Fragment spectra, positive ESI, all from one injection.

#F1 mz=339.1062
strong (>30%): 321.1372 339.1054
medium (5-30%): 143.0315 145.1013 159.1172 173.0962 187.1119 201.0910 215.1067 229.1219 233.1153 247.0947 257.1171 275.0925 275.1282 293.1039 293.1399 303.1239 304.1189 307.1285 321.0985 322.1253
Small ions: 159.1172 C12H15+, 145.1013 C11H13+. Observed at 4.1 min.

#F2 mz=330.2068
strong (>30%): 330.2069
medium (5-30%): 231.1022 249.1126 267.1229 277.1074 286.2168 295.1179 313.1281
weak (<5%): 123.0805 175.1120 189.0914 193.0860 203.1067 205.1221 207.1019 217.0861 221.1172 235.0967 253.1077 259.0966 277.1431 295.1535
Composition C20H28NO3+; not identified further. Observed at 4.3 min.

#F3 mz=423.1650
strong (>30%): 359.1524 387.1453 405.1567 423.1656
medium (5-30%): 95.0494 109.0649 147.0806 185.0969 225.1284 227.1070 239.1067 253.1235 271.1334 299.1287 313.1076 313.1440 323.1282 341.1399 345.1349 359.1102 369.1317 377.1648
C21H27O9+; most likely C21H26O9 as [M+H]+. No structure assigned. Class: Prenol lipids. Observed at 4.5 min.
Fragment ions: 95.0494 C6H7O+ | 109.0649 C7H9O+ | 147.0806 C10H11O+ | 185.0969 C13H13O+ | 225.1284 C16H17O+ | 227.1070 C15H15O2+ | 239.1067 C16H15O2+ | 253.1235 C17H17O2+ | 271.1334 C17H19O3+ | 299.1287 C18H19O4+ | 313.1076 C18H17O5+ | 313.1440 C19H21O4+ | 323.1282 C20H19O4+ | 341.1399 C20H21O5+ (CH6O4 lost) | 345.1349 C19H21O6+ (C2H6O3 lost) | 387.1453 C21H23O7+ (2 H2O lost) | 423.1656 C21H27O9+ precursor

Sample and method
Source given for the study: environmental samples
Mass spectrometer: Q Exactive
Study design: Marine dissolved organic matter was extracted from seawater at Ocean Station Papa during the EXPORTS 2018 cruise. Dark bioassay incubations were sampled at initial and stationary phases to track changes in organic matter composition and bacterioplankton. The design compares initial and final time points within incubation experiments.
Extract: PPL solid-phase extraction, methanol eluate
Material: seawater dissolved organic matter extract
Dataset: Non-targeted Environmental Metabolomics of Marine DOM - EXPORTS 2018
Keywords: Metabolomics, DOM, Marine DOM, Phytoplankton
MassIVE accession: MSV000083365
